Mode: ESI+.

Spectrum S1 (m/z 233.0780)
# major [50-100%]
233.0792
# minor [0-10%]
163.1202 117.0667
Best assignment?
Ion formula probably C11H14NaO4+. Another ion of the same compound would help confirm this. Confidence 0.87. It comes off at 6.8 min.

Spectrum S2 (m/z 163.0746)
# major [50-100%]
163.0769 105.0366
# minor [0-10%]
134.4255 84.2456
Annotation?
Ion formula C10H11O2+; adduct and structure open. This scan alone may not settle the call. It comes off at 6.4 min.

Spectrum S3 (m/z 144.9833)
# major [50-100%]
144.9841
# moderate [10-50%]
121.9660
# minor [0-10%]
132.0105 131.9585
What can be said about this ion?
Ion formula probably C5H2N2NaS+. It comes off at 8.7 min.

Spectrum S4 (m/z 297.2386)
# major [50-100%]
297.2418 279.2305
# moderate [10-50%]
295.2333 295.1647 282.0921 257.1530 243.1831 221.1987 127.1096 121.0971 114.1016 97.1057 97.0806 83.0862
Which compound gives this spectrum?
Ion formula probably C18H33O3+. This scan alone may not settle the call. Some main peaks are unassigned, so the spectrum may be mixed. It comes off at 6.5 min.

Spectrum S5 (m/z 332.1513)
# major [50-100%]
149.0604 [C9H9O2+]
# moderate [10-50%]
330.2009 309.2216 308.1868 307.2197 239.1049 [C16H15O2+ (loss of C2H7NO3)] 224.0903 [C11H14NO4+] 171.0006
# minor [0-10%]
307.1649 160.1244 153.9982 151.0590 [C5H11O5+] 150.0676 99.0460
Best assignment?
Ion formula probably C18H22NO5+. This scan alone may not settle the call. Confidence 0.72. It comes off at 6.8 min.

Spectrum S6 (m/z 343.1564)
# major [50-100%]
163.0738 [C10H11O2+]
# moderate [10-50%]
163.0408 [C9H7O3+] 105.0339 [C7H5O+]
# minor [0-10%]
341.3039 341.2563 325.3088 325.2391 303.1795 283.2300 211.1127 183.1346 168.1391 164.0781 106.0261
What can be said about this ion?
Tentatively Di(propylene glycol) dibenzoate, CC(COCC(C)OC(=O)c1ccccc1)OC(=O)c1ccccc1 (C20H22O5, [M+H]+). This scan alone may not settle the call. Confidence 0.55. It comes off at 7.8 min.
Chance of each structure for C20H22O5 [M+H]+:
Di(propylene glycol) dibenzoate, CC(COCC(C)OC(=O)c1ccccc1)OC(=O)c1ccccc1, p=0.55
2-(2-benzoyloxypropoxy)propyl benzoate, CC(COC(=O)c1ccccc1)OCC(C)OC(=O)c1ccccc1, p=0.09
3-(3-benzoyloxypropoxy)propyl benzoate, O=C(OCCCOCCCOC(=O)c1ccccc1)c1ccccc1, p=0.08
2-(1-benzoyloxypropan-2-yloxy)propyl benzoate, CC(COC(=O)c1ccccc1)OC(C)COC(=O)c1ccccc1, p=0.07
none of these, p=0.21

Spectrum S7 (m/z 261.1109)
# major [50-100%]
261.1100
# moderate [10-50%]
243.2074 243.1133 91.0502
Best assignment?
Ion formula probably C13H18NaO4+. Another ion of the same compound would help confirm this. It comes off at 7.2 min.

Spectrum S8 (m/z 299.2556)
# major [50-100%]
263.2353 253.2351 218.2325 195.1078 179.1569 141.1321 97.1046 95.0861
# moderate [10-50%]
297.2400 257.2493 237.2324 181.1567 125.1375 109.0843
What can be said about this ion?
Losses from the precursor: 2 H2O to 263.2353. Low-mass fragments fit 95.0861 C7H11+. It comes off at 6.5 min.

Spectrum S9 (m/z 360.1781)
# major [50-100%]
163.0755 [C10H11O2+]
# moderate [10-50%]
343.1936 340.3529 319.2559 273.2632 201.0360 165.0656 164.0757 105.0350 [C7H5O+]
# minor [0-10%]
303.0582 299.2656 265.1543 252.8698
Annotation?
Ion formula C20H26NO5+; adduct and structure open. This scan alone may not settle the call. Confidence 0.96. It comes off at 7.6 min.

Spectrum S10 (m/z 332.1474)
# major [50-100%]
149.0591 [C9H9O2+]
# moderate [10-50%]
314.2943 307.2082 239.2477 201.1661 173.1019 155.0223 150.1026 150.0657 150.0387 [C4H8NO5+] 131.0939 130.0610 105.0193 [C3H5O4+] 91.0570
Identity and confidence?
C18H22NO5+; most likely C18H18O5 as [M+NH4]+. No structure assigned. This scan alone may not settle the call. Confidence 0.71. It comes off at 6.8 min.
Chance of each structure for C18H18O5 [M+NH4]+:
Diethylene glycol dibenzoate, O=C(OCCOCCOC(=O)c1ccccc1)c1ccccc1, p=0.32
none of these, p=0.68

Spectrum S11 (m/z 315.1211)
# major [50-100%]
149.0600 [C9H9O2+]
# moderate [10-50%]
173.0799 [C8H13O4+] 150.0653 105.0415
# minor [0-10%]
285.0974 219.1754 149.1244
What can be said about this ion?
Tentatively Diethylene glycol dibenzoate, O=C(OCCOCCOC(=O)c1ccccc1)c1ccccc1 (C18H18O5, [M+H]+). This scan alone may not settle the call. Confidence 0.53. It comes off at 8.7 min.
Chance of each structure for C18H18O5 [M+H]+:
Diethylene glycol dibenzoate, O=C(OCCOCCOC(=O)c1ccccc1)c1ccccc1, p=0.53
none of these, p=0.47

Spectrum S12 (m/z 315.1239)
# major [50-100%]
149.0589 [C9H9O2+ (piece *CCOC(=O)c1ccccc1)]
# moderate [10-50%]
201.0932 [C13H13O2+] 163.1128 [C11H15O+] 150.0589 105.0351 [C7H5O+ benzoyl]
# minor [0-10%]
313.2096 303.8330 279.2484 257.1576 197.1310 [C15H17+] 164.0996 163.0641 107.0464 101.0205
What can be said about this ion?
[M+H]+ of C18H18O5, probably Diethylene glycol dibenzoate, O=C(OCCOCCOC(=O)c1ccccc1)c1ccccc1. This scan alone may not settle the call. Confidence 0.86. It comes off at 6.5 min.
Chance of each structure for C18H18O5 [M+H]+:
Diethylene glycol dibenzoate, O=C(OCCOCCOC(=O)c1ccccc1)c1ccccc1, p=0.86
none of these, p=0.14

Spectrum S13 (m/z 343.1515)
# major [50-100%]
163.0755 [C10H11O2+]
# moderate [10-50%]
283.0793 274.0978 265.2466 189.0826 105.0260 105.0023
# minor [0-10%]
341.1804 312.9793 300.3173 106.0309
Best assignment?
Tentatively Di(propylene glycol) dibenzoate, CC(COCC(C)OC(=O)c1ccccc1)OC(=O)c1ccccc1 (C20H22O5, [M+H]+). This scan alone may not settle the call. Confidence 0.57. It comes off at 8.3 min.
Chance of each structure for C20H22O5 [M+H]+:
Di(propylene glycol) dibenzoate, CC(COCC(C)OC(=O)c1ccccc1)OC(=O)c1ccccc1, p=0.57
2-(2-benzoyloxypropoxy)propyl benzoate, CC(COC(=O)c1ccccc1)OCC(C)OC(=O)c1ccccc1, p=0.10
3-(3-benzoyloxypropoxy)propyl benzoate, O=C(OCCCOCCCOC(=O)c1ccccc1)c1ccccc1, p=0.09
2-(1-benzoyloxypropan-2-yloxy)propyl benzoate, CC(COC(=O)c1ccccc1)OC(C)COC(=O)c1ccccc1, p=0.08
none of these, p=0.16

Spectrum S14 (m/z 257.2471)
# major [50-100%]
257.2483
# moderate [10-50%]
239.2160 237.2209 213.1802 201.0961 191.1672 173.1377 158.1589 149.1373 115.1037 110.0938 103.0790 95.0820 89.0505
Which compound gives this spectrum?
Ion formula probably C16H33O2+. This scan alone may not settle the call. Some main peaks are unassigned, so the spectrum may be mixed. It comes off at 7.6 min.

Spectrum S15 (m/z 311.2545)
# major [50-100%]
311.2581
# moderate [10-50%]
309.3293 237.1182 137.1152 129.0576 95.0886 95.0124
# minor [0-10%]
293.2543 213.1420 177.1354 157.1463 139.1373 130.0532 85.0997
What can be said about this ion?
Ion formula probably C17H36NaO3+. Another ion of the same compound would help confirm this. It comes off at 7.0 min.

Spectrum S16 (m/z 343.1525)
# major [50-100%]
163.0736 [C10H11O2+ (piece *CC(C)OC(=O)c1ccccc1)]
# moderate [10-50%]
341.1447 164.0826 163.0399 [C9H7O3+] 105.0346 [C7H5O+ benzoyl]
# minor [0-10%]
326.2403 299.1676 [C19H23O3+ (loss of CO2)] 285.1634 225.1865 163.0106 151.1456 145.0174 129.0334 [C9H5O+] 106.0293
Identity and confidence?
[M+H]+ of C20H22O5, probably Di(propylene glycol) dibenzoate, CC(COCC(C)OC(=O)c1ccccc1)OC(=O)c1ccccc1. Confidence 0.83. It comes off at 7.2 min.
Chance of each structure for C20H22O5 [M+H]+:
Di(propylene glycol) dibenzoate, CC(COCC(C)OC(=O)c1ccccc1)OC(=O)c1ccccc1, p=0.83
none of these, p=0.17

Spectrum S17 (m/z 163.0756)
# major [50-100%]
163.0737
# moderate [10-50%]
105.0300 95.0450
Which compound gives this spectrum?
Ion formula C10H11O2+; adduct and structure open. This scan alone may not settle the call. It comes off at 7.5 min.

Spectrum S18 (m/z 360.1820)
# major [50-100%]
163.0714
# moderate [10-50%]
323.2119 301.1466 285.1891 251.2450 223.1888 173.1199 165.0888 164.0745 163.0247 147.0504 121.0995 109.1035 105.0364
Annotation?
Ion formula C20H26NO5+; adduct and structure open. This scan alone may not settle the call. Some main peaks are unassigned, so the spectrum may be mixed. It comes off at 6.3 min.

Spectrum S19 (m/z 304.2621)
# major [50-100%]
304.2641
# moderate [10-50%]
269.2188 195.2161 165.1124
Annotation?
Ion formula probably C18H35NNaO+. Another ion of the same compound would help confirm this. It comes off at 7.3 min.

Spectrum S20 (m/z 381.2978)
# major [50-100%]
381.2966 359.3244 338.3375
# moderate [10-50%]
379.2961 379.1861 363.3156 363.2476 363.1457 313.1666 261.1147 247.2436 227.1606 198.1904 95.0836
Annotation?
Ion formula C21H42NaO4+; adduct and structure open. Another ion of the same compound would help confirm this. Some main peaks are unassigned, so the spectrum may be mixed. It comes off at 7.7 min.

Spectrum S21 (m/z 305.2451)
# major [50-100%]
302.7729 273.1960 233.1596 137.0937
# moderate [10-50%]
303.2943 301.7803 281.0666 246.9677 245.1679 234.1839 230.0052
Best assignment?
Ion formula probably C20H33O2+. This scan alone may not settle the call. It comes off at 7.1 min.

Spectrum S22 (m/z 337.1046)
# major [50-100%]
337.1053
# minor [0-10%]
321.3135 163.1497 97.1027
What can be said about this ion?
Ion formula probably C18H18NaO5+. Another ion of the same compound would help confirm this. It comes off at 8.5 min.

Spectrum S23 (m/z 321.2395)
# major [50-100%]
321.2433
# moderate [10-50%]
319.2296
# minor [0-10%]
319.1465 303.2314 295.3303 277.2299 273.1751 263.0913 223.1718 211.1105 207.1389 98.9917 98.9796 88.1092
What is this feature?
Ion formula probably C18H34NaO3+. Another ion of the same compound would help confirm this. It comes off at 6.5 min.

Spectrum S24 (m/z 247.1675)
# major [50-100%]
124.0877 [C6H10N3+]
# moderate [10-50%]
217.1073 189.1213 177.0933
Identity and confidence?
Ion formula probably C12H19N6+. This scan alone may not settle the call. Confidence 0.83. It comes off at 7.2 min.

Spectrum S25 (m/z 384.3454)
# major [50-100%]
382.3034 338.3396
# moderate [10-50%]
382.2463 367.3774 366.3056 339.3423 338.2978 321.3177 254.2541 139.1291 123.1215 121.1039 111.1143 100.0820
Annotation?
Ion formula probably C23H46NO3+. Some main peaks are unassigned, so the spectrum may be mixed. It comes off at 7.8 min.

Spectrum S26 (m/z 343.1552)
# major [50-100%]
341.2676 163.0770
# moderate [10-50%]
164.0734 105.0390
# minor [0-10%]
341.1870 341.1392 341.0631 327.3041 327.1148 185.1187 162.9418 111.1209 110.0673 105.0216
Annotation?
Ion formula C20H23O5+; adduct and structure open. This scan alone may not settle the call. Some main peaks are unassigned, so the spectrum may be mixed. It comes off at 6.7 min.

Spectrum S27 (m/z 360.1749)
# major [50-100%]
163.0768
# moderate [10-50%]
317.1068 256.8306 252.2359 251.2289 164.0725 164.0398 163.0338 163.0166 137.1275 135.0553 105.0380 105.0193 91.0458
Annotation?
Ion formula probably C20H26NO5+. This scan alone may not settle the call. Some main peaks are unassigned, so the spectrum may be mixed. It comes off at 6.2 min.

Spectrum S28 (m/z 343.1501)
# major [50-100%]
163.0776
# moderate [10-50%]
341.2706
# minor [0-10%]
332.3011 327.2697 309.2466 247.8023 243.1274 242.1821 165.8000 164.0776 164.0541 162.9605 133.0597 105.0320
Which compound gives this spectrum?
Ion formula probably C20H23O5+. This scan alone may not settle the call. Some main peaks are unassigned, so the spectrum may be mixed. It comes off at 6.6 min.

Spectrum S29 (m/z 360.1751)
# major [50-100%]
163.0751 [C10H11O2+]
# moderate [10-50%]
358.3654 265.1006 237.0687 179.0907 [C7H15O5+] 164.0883 145.1069 141.0791 105.0313
# minor [0-10%]
358.2944 321.0980 303.2554 264.1918 127.1122 [C8H15O+]
What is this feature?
Tentatively Di(propylene glycol) dibenzoate, CC(COCC(C)OC(=O)c1ccccc1)OC(=O)c1ccccc1 or a related isomer (C20H22O5, [M+NH4]+). This scan alone may not settle the call. Confidence 0.58. It comes off at 6.9 min.
Chance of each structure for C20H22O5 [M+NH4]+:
Di(propylene glycol) dibenzoate, CC(COCC(C)OC(=O)c1ccccc1)OC(=O)c1ccccc1, p=0.26
2-(2-benzoyloxypropoxy)propyl benzoate, CC(COC(=O)c1ccccc1)OCC(C)OC(=O)c1ccccc1, p=0.09
2-(1-benzoyloxypropan-2-yloxy)propyl benzoate, CC(COC(=O)c1ccccc1)OC(C)COC(=O)c1ccccc1, p=0.08
3-(3-benzoyloxypropoxy)propyl benzoate, O=C(OCCCOCCCOC(=O)c1ccccc1)c1ccccc1, p=0.06
none of these, p=0.51

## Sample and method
MS platform: maXis
Run type: blank
Method: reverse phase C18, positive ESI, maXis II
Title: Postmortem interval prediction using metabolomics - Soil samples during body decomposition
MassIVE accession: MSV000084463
